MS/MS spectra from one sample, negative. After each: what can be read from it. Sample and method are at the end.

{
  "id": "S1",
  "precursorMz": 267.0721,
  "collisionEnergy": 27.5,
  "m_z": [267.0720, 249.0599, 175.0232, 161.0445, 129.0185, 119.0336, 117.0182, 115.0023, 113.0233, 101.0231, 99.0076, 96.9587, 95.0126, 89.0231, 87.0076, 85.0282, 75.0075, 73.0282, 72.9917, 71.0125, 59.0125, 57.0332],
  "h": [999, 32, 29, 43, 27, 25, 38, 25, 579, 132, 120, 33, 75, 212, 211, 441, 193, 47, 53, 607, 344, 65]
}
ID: Tentative composition C9H15O9-. This spectrum alone may not be enough to confirm it.

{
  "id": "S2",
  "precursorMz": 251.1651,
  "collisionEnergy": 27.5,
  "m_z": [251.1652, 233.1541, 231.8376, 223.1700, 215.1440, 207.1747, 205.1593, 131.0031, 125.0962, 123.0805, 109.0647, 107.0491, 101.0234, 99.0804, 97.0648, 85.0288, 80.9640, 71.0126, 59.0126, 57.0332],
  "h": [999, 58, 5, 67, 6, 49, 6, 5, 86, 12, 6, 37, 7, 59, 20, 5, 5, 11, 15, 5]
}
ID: Composition C15H23O3-; not identified further.

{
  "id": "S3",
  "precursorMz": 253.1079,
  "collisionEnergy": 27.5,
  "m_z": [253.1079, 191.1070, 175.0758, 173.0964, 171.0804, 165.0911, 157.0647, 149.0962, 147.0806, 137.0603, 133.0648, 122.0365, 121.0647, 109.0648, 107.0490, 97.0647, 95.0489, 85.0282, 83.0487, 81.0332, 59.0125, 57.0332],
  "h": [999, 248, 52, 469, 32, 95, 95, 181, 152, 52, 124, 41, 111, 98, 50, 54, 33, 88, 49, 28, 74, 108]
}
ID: Mass differences fit C5H8O4 to 121.0647, C6H10O4 to 107.0490. Low-mass fragments fit 122.0365 C5H4N3O-.

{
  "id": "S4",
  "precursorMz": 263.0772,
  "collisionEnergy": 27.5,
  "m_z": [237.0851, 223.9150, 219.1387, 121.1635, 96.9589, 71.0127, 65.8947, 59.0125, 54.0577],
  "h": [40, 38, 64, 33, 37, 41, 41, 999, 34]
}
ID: Tentative composition C10H15O8-.

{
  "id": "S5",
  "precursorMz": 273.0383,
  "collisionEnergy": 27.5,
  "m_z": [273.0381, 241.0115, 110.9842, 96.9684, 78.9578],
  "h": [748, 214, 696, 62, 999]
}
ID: Composition C7H14O9P-; not identified further.

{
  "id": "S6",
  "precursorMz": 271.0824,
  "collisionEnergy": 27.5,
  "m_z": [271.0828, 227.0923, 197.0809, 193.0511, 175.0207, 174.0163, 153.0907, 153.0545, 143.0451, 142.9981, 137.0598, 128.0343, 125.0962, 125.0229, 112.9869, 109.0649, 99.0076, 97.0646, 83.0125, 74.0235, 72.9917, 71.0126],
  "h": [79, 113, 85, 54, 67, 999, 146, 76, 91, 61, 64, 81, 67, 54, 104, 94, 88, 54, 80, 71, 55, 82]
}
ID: Mass differences fit CO2 to 227.0923. Low-mass fragments fit 142.9981 C5H3O5-.

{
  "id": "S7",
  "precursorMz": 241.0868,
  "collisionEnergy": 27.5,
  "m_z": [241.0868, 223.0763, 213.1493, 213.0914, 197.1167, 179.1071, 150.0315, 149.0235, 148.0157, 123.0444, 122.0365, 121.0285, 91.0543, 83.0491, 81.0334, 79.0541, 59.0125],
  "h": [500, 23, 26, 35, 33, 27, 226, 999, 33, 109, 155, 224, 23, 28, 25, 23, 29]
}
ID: Tentative composition C15H13O3-.
Peak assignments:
122.0365 C7H6O2-•
123.0444 C7H7O2- loss of C8H6O
149.0235 C8H5O3- loss of C7H8
150.0315 C8H6O3-•
241.0868 C15H13O3- (precursor)

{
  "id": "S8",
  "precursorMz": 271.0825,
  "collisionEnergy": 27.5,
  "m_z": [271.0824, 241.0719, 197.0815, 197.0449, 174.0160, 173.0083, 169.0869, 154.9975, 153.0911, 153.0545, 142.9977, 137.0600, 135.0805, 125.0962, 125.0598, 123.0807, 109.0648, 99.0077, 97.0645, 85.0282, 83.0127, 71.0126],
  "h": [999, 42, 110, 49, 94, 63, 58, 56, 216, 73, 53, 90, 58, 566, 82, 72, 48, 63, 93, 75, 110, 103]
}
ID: Mass differences fit C2H2O3 to 197.0815.

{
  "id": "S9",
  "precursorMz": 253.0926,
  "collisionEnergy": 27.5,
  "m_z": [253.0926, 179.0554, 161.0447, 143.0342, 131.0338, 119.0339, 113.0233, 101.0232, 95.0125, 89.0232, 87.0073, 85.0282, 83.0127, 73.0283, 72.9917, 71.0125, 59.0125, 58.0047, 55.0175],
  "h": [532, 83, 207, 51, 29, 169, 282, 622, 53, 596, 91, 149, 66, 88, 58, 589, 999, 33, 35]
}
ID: Tentative composition C9H17O8-. This spectrum alone may not be enough to confirm it.

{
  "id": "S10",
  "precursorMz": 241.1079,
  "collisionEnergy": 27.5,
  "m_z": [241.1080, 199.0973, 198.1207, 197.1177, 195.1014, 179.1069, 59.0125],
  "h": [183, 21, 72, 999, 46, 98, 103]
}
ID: Tentative composition C12H17O5-. This spectrum alone may not be enough to confirm it.
Peak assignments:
179.1069 C11H15O2- loss of CH2O3
197.1177 C11H17O3- loss of CO2
241.1080 C12H17O5- (precursor)

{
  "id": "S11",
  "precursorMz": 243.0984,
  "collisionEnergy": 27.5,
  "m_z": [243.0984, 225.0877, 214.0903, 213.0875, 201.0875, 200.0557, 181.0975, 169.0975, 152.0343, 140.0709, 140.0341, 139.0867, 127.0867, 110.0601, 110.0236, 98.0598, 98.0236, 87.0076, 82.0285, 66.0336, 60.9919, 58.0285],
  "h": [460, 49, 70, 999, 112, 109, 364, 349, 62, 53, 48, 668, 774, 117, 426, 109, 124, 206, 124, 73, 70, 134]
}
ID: Ion C10H15N2O5-, likely [M-H]- of C10H16N2O5; structure open.

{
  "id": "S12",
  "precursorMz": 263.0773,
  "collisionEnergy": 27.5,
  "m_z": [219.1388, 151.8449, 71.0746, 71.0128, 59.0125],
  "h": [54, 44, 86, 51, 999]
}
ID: Ion C10H15O8-, likely [M-H]- of C10H16O8; structure open.

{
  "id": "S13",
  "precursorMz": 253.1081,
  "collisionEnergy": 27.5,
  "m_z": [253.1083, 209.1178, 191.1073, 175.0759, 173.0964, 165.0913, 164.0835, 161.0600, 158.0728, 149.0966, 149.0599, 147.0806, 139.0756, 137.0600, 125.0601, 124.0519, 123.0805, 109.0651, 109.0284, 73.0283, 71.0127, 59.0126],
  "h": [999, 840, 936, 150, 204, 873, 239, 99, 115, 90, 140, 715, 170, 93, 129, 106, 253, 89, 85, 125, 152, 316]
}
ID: Mass differences fit CO2 to 209.1178. Low-mass fragments fit 158.0728 C9H8N3-, 124.0519 C5H6N3O-.

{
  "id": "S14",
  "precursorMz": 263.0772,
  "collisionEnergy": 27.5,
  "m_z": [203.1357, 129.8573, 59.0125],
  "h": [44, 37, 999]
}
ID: Ion C10H15O8-, likely [M-H]- of C10H16O8; structure open.

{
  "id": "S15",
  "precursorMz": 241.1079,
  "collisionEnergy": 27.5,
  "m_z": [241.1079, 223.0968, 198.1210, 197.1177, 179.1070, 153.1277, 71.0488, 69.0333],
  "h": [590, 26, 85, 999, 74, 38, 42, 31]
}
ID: Tentative composition C12H17O5-. This spectrum alone may not be enough to confirm it.
Peak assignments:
179.1070 C11H15O2- loss of CH2O3
197.1177 C11H17O3- loss of CO2
241.1079 C12H17O5- (precursor)

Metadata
Species named by the depositors: Sesbania cannabina
Mass spectrometer: Q Exactive
Title: Reference metabolome of Sesbania cannabina, several tissues, redundant spectra removed
